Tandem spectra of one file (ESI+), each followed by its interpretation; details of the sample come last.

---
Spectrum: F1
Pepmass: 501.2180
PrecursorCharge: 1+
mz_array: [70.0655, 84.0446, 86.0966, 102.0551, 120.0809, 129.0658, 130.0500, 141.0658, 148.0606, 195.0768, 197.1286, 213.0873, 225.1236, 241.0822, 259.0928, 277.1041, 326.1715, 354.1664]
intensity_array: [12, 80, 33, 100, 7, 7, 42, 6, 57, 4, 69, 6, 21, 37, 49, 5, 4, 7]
annotation: ["C4H8N+", "C4H6NO+", "C5H12N+", "C4H8NO2+", "C8H10N+", "C5H9N2O2+", "C5H8NO3+", "C6H9N2O2+", "C5H10NO4+", "C9H11N2O3+", "C10H17N2O2+", "C9H13N2O4+", "C11H17N2O3+", "C10H13N2O5+", "C10H15N2O6+", "C10H17N2O7+", "C15H24N3O5+ loss of C6H9NO5", "C16H24N3O6+ loss of C5H9NO4"]
Annotation: Likely formula C21H32N4O10 ([M+H]+, ion C21H33N4O10+). Elutes at 236 s.
Ranked candidates for C21H32N4O10 [M+H]+: CC(C)CC(NC(=O)C1CCC(=O)N1)C(=O)NC(CCC(=O)O)C(=O)NC(CCC(=O)O)C(=O)O (in silico), p=13% | CCC(C)C(NC(=O)C1CCC(=O)N1)C(=O)NC(CCC(=O)O)C(=O)NC(CCC(=O)O)C(=O)O (in silico), p=5% | something else, p=82%

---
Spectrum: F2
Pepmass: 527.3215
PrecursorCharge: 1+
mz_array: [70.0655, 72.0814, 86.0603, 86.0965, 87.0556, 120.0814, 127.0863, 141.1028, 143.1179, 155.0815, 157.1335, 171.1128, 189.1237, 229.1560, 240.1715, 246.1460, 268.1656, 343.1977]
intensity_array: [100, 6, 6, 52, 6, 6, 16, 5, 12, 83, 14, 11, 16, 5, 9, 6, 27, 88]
annotation: ["C4H8N+", "C4H10N+", "C4H8NO+", "C5H12N+", "C3H7N2O+", "C8H10N+", "C6H11N2O+", "C7H13N2O+", "C7H15N2O+", "C7H11N2O2+", "C8H17N2O+", "C8H15N2O2+", "C8H17N2O3+", "C11H21N2O3+", "C12H22N3O2+", null, "C13H22N3O3+", "C15H27N4O5+ loss of C9H16N2O2"]
Annotation: Likely formula C24H42N6O7 ([M+H]+, ion C24H43N6O7+). Class: Polypeptides. Elutes at 256 s.

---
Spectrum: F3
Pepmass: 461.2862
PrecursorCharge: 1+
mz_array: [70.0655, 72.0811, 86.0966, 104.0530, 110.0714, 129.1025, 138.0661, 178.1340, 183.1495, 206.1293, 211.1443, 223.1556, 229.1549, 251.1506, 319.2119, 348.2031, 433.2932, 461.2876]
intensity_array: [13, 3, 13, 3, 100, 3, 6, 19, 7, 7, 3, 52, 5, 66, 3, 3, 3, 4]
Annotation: By mass alone: 138.0661 C6H8N3O+, 86.0966 C5H12N+, 70.0655 C4H8N+. Elutes at 247 s.

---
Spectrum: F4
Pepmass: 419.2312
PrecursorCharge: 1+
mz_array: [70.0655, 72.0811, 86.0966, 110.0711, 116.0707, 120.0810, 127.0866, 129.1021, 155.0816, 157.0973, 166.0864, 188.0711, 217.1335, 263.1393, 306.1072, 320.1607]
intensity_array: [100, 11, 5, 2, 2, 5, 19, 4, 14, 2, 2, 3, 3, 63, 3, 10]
annotation: ["C4H8N+", "C4H10N+", "C5H12N+", null, null, "C8H10N+", "C6H11N2O+", null, "C7H11N2O2+", null, null, null, null, "C14H19N2O3+ loss of C7H12N2O2", null, "C16H22N3O4+ loss of C5H9NO"]
Annotation: Ion formula probably C21H31N4O5+. This ion alone may not settle the call. Elutes at 256 s.

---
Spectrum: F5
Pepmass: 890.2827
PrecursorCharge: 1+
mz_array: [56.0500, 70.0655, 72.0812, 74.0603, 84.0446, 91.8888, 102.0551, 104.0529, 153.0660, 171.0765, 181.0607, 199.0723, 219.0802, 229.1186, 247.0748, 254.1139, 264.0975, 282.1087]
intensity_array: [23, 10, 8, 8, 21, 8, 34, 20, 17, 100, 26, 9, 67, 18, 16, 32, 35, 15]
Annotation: By mass alone: 171.0765 C7H11N2O3+, 102.0551 C4H8NO2+, 84.0446 C4H6NO+, 74.0603 C3H8NO+, 72.0812 C4H10N+, 70.0655 C4H8N+, 56.0500 C3H6N+. Commonly read as 84.0446 (glutamate or glutamine fragment), though other structures fit. Elutes at 242 s.

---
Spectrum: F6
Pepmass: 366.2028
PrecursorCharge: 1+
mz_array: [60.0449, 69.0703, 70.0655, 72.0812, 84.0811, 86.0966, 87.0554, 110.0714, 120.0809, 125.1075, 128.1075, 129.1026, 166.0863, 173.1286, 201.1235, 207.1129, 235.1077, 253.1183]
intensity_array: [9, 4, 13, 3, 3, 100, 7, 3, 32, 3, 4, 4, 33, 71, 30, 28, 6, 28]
annotation: ["C2H6NO+", "C5H9+", "C4H8N+", null, null, "C5H12N+", "C3H7N2O+", null, "C8H10N+", null, null, null, "C9H12NO2+", "C8H17N2O2+ loss of C10H11NO3", "C9H17N2O3+ loss of C9H11NO2", "C11H15N2O2+ loss of C7H13NO3", "C12H15N2O3+ loss of C6H13NO2", "C12H17N2O4+ loss of C6H11NO"]
Annotation: [M+H]+ of C18H27N3O5; a weak lead is Ser-Leu-Phe, CC(C)CC(NC(=O)C(N)CO)C(=O)NC(Cc1ccccc1)C(=O)O or something close to it. Class: Polypeptides. Elutes at 254 s.
Ranked candidates for C18H27N3O5 [M+H]+: Ser-Leu-Phe, CC(C)CC(NC(=O)C(N)CO)C(=O)NC(Cc1ccccc1)C(=O)O, p=26% | Ser-Ile-Phe, CCC(C)C(NC(=O)C(N)CO)C(=O)NC(Cc1ccccc1)C(=O)O, p=7% | something else, p=67%

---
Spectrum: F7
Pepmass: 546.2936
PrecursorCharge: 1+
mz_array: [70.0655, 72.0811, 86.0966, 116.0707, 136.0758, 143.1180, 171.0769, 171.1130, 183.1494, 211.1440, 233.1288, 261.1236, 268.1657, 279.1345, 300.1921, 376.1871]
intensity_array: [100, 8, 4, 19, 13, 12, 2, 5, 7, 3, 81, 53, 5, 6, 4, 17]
annotation: ["C4H8N+", "C4H10N+", null, "C5H10NO2+", "C8H10NO+", "C7H15N2O+", null, "C8H15N2O2+", "C10H19N2O+", null, "C13H17N2O2+", "C14H17N2O3+", "C13H22N3O3+", "C14H19N2O4+", null, "C19H26N3O5+ loss of C8H14N2O2"]
Annotation: [M+H]+ of C27H39N5O7; a weak lead is CC(N)C(=O)NC(C(=O)N1CCCC1C(=O)NC(Cc1ccc(O)cc1)C(=O)N1CCCC1C(=O)O)C(C)C or something close to it. Class: Polypeptides. Elutes at 237 s.
Ranked candidates for C27H39N5O7 [M+H]+: CC(N)C(=O)NC(C(=O)N1CCCC1C(=O)NC(Cc1ccc(O)cc1)C(=O)N1CCCC1C(=O)O)C(C)C, p=58% | something else, p=42%

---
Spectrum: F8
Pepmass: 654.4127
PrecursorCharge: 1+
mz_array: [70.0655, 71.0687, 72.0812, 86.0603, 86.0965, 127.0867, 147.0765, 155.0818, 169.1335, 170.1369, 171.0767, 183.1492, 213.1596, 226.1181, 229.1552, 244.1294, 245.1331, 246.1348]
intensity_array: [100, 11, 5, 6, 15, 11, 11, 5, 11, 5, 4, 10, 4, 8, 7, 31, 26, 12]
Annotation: By mass alone: 147.0765 C5H11N2O3+, 86.0965 C5H12N+, 86.0603 C4H8NO+, 72.0812 C4H10N+, 70.0655 C4H8N+. Commonly read as 86.0965 (leucine or isoleucine immonium), 70.0655 (proline immonium), though other structures fit. Elutes at 250 s.

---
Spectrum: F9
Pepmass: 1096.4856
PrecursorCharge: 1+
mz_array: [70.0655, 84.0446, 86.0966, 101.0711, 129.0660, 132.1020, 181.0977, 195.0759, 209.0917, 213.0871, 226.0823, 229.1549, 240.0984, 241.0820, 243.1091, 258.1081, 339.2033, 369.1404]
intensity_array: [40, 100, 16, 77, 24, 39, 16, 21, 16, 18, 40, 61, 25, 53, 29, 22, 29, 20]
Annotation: By mass alone: 129.0660 C5H9N2O2+, 101.0711 C4H9N2O+, 86.0966 C5H12N+, 84.0446 C4H6NO+, 70.0655 C4H8N+. Commonly read as 86.0966 (leucine or isoleucine immonium), 84.0446 (glutamate or glutamine fragment), 70.0655 (proline immonium), though other structures fit. Elutes at 249 s.

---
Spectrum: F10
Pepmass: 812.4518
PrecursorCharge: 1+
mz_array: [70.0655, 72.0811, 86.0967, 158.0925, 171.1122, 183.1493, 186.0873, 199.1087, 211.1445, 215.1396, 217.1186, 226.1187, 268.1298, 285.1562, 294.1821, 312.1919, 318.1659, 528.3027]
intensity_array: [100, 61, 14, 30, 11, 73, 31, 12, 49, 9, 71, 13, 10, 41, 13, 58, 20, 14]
annotation: ["C4H8N+", "C4H10N+", "C5H12N+", "C6H12N3O2+", "C8H15N2O2+", "C10H19N2O+", "C7H12N3O3+", "C9H15N2O3+", "C11H19N2O2+", "C10H19N2O3+", null, "C10H16N3O3+", null, null, "C15H24N3O3+", null, null, null]
Annotation: Ion formula probably C36H62N9O12+. Elutes at 234 s.

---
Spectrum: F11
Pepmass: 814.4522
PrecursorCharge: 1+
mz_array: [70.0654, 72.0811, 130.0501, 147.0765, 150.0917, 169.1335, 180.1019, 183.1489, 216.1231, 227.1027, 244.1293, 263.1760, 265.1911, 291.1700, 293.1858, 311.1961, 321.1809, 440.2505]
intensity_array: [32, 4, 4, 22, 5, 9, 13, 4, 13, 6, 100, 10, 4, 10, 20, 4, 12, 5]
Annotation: By mass alone: 147.0765 C5H11N2O3+, 70.0654 C4H8N+. Commonly read as 70.0654 (proline immonium), though other structures fit. Elutes at 240 s.

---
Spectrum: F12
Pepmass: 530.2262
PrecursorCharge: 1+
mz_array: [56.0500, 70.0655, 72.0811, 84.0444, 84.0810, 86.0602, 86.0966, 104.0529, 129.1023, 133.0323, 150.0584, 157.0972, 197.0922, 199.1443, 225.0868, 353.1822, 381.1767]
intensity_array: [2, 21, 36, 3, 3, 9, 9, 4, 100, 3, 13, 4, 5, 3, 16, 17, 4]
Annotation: By mass alone: 86.0966 C5H12N+, 86.0602 C4H8NO+, 72.0811 C4H10N+, 70.0655 C4H8N+. Commonly read as 70.0655 (proline immonium), though other structures fit. Elutes at 234 s.

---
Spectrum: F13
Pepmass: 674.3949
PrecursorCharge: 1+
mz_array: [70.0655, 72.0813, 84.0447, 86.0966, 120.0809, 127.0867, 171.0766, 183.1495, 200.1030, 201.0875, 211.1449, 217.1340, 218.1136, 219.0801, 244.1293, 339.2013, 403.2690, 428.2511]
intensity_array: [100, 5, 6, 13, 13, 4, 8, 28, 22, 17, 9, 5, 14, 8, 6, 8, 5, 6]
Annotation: By mass alone: 120.0809 C8H10N+, 86.0966 C5H12N+, 84.0447 C4H6NO+, 72.0813 C4H10N+, 70.0655 C4H8N+. Commonly read as 70.0655 (proline immonium), though other structures fit. Elutes at 248 s.

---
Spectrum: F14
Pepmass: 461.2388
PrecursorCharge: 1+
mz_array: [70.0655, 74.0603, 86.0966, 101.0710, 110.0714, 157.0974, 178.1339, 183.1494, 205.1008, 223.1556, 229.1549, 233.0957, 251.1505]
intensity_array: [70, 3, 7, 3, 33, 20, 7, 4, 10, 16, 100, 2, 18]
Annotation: By mass alone: 157.0974 C7H13N2O2+, 86.0966 C5H12N+, 70.0655 C4H8N+. Commonly read as 70.0655 (proline immonium), though other structures fit. Formula candidates: C23H33N4O6+, score 0.13. Elutes at 233 s.

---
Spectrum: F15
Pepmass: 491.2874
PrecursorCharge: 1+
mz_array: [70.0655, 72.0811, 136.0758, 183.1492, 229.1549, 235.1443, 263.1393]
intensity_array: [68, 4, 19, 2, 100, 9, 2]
annotation: ["C4H8N+", null, "C8H10NO+", null, "C11H21N2O3+", "C13H19N2O2+", null]
Annotation: Ion formula probably C25H39N4O6+. Elutes at 250 s.

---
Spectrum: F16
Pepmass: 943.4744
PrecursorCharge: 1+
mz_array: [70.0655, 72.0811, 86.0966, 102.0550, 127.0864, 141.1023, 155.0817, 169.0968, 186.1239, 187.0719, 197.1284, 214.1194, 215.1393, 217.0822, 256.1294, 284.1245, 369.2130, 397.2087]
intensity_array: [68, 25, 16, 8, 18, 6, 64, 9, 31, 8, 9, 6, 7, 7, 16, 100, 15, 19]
annotation: ["C4H8N+", "C4H10N+", "C5H12N+", "C4H8NO2+", "C6H11N2O+", "C7H13N2O+", "C7H11N2O2+", "C8H13N2O2+", "C8H16N3O2+", null, "C10H17N2O2+", "C9H16N3O3+", "C10H19N2O3+", null, null, null, null, null]
Annotation: Ion formula probably C40H67N10O16+. Elutes at 248 s.

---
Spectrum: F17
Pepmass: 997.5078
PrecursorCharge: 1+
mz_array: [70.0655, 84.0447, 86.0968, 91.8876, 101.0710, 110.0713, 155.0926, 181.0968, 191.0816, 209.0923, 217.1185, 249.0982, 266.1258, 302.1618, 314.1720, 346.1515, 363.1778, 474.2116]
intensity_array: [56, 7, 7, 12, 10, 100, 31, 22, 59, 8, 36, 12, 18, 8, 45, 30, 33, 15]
annotation: ["C4H8N+", "C4H6NO+", "C5H12N+", null, "C4H9N2O+", "C5H8N3+", "C6H11N4O+", "C9H13N2O2+", "C10H11N2O2+", "C10H13N2O3+", null, null, "C11H16N5O3+", "C15H20N5O2+", null, null, null, null]
Annotation: Likely formula C46H68N12O13 ([M+H]+, ion C46H69N12O13+). Elutes at 240 s.

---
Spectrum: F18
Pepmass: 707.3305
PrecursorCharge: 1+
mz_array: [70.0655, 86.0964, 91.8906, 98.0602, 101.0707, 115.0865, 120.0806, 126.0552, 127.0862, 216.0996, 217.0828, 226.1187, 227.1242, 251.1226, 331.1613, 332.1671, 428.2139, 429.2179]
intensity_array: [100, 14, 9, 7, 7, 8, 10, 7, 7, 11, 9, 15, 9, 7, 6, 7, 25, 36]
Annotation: By mass alone: 126.0552 C6H8NO2+, 120.0806 C8H10N+, 115.0865 C5H11N2O+, 101.0707 C4H9N2O+, 98.0602 C5H8NO+, 86.0964 C5H12N+, 70.0655 C4H8N+. Commonly read as 70.0655 (proline immonium), though other structures fit. Elutes at 243 s.

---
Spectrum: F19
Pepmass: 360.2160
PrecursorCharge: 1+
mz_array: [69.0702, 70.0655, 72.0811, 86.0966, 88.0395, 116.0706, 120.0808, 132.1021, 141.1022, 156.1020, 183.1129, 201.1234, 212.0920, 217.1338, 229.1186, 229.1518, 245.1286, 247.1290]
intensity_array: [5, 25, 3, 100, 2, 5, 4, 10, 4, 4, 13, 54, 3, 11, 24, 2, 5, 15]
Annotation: By mass alone: 132.1021 C6H14NO2+, 116.0706 C5H10NO2+, 86.0966 C5H12N+, 70.0655 C4H8N+. Commonly read as 86.0966 (leucine or isoleucine immonium), 70.0655 (proline immonium), though other structures fit. Elutes at 232 s.

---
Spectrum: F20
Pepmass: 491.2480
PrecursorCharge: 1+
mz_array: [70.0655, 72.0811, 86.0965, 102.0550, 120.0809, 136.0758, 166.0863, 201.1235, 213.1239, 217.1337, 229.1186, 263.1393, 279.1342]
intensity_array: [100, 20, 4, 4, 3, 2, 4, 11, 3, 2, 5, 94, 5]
annotation: ["C4H8N+", "C4H10N+", null, null, null, null, null, "C9H17N2O3+", null, null, "C10H17N2O4+", "C14H19N2O3+", "C14H19N2O4+"]
Annotation: Likely formula C24H34N4O7 ([M+H]+, ion C24H35N4O7+). A better scan would help confirm this. Elutes at 244 s.
Ranked candidates for C24H34N4O7 [M+H]+: CC(C)C(NC(=O)C(N)CCC(=O)O)C(=O)N1CCCC1C(=O)NC(Cc1ccccc1)C(=O)O (in silico), p=15% | CCC(C)C(NC(=O)C(N)CC(=O)O)C(=O)N1CCCC1C(=O)NC(Cc1ccccc1)C(=O)O, p=9% | something else, p=76%

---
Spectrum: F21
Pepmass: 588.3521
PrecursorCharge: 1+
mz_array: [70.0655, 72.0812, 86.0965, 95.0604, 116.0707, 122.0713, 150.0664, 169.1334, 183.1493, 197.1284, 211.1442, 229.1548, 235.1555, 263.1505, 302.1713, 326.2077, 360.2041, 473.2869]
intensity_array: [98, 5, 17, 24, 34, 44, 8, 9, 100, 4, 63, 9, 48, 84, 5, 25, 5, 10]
annotation: ["C4H8N+", "C4H10N+", "C5H12N+", "C5H7N2+", "C5H10NO2+", "C6H8N3+", "C7H8N3O+", "C9H17N2O+", "C10H19N2O+", "C10H17N2O2+", "C11H19N2O2+", "C11H21N2O3+", "C12H19N4O+", null, null, null, "C18H26N5O3+", "C24H37N6O4+ loss of C5H9NO2"]
Annotation: Ion formula probably C29H46N7O6+. A better scan would help confirm this. Elutes at 255 s.

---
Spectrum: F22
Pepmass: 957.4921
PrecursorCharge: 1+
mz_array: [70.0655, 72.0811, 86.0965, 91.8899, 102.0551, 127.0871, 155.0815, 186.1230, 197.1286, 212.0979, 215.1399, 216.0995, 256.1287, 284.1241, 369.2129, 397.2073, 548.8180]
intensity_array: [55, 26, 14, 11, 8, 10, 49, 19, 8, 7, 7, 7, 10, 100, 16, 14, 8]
annotation: ["C4H8N+", "C4H10N+", "C5H12N+", null, "C4H8NO2+", "C6H11N2O+", "C7H11N2O2+", "C8H16N3O2+", "C10H17N2O2+", null, "C10H19N2O3+", "C9H10N7+", "C11H18N3O4+", null, null, null, null]
Annotation: Ion formula probably C41H69N10O16+. Elutes at 260 s.

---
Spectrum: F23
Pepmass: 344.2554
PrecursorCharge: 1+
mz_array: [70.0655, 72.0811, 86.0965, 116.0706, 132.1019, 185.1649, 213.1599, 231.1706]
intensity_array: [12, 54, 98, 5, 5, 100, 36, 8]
annotation: ["C4H8N+", "C4H10N+", "C5H12N+", "C5H10NO2+", "C6H14NO2+", "C10H21N2O+ loss of C7H13NO3", "C11H21N2O2+ loss of C6H13NO2", "C11H23N2O3+ loss of C6H11NO"]
Annotation: [M+H]+ of C17H33N3O4; a weak lead is Val-Leu-Ile, CCC(C)C(NC(=O)C(CC(C)C)NC(=O)C(N)C(C)C)C(=O)O or something close to it. Class: Polypeptides. Elutes at 257 s.
Ranked candidates for C17H33N3O4 [M+H]+: Val-Ile-Ile, CCC(C)C(NC(=O)C(NC(=O)C(N)C(C)C)C(C)CC)C(=O)O, p=6% | Val-Ile-Leu, CCC(C)C(NC(=O)C(N)C(C)C)C(=O)NC(CC(C)C)C(=O)O, p=4% | Val-Leu-Ile, CCC(C)C(NC(=O)C(CC(C)C)NC(=O)C(N)C(C)C)C(=O)O, p=3% | something else, p=87%

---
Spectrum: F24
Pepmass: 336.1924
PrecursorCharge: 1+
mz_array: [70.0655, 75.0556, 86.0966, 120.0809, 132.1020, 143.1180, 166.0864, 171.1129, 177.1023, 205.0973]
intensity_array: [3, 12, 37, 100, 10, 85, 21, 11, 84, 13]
annotation: [null, "C2H7N2O+", "C5H12N+", "C8H10N+", "C6H14NO2+", "C7H15N2O+ loss of C10H11NO3", "C9H12NO2+ loss of C8H14N2O2", "C8H15N2O2+ loss of C9H11NO2", "C10H13N2O+ loss of C7H13NO3", "C11H13N2O2+ loss of C6H13NO2"]
Annotation: [M+H]+ of C17H25N3O4; a weak lead is Gly-Leu-Phe, CC(C)CC(NC(=O)CN)C(=O)NC(Cc1ccccc1)C(=O)O or something close to it. Elutes at 259 s.
Ranked candidates for C17H25N3O4 [M+H]+: Gly-Leu-Phe, CC(C)CC(NC(=O)CN)C(=O)NC(Cc1ccccc1)C(=O)O, p=29% | Gly-Phe-Leu, CC(C)CC(NC(=O)C(Cc1ccccc1)NC(=O)CN)C(=O)O, p=5% | Gly-Phe-Ile, CCC(C)C(NC(=O)C(Cc1ccccc1)NC(=O)CN)C(=O)O, p=5% | Gly-Ile-Phe, CCC(C)C(NC(=O)CN)C(=O)NC(Cc1ccccc1)C(=O)O, p=5% | something else, p=56%

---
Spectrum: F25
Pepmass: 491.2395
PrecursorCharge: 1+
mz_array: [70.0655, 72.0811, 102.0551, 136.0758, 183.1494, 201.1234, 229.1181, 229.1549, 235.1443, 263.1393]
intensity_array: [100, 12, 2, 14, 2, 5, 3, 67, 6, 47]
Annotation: By mass alone: 72.0811 C4H10N+, 70.0655 C4H8N+. Commonly read as 70.0655 (proline immonium), though other structures fit. Formula candidates: C25H35N2O8+, score 0.41. Elutes at 247 s.

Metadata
Species: Bacteroides thetaiotaomicron
Instrument: Q Exactive
Preparation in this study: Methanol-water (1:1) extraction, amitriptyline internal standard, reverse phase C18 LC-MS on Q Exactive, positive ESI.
Medium: diluted BHI
Dose: 20 uL
Extract: methanol-water (1:1)
Setting: anaerobic
Method: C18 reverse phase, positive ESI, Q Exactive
Time: 6 h
Treatment: reference chemical mix
Material: culture supernatant
Strain: VPI-5482
Project: Bacteroides thetaiotaomicron
Tags: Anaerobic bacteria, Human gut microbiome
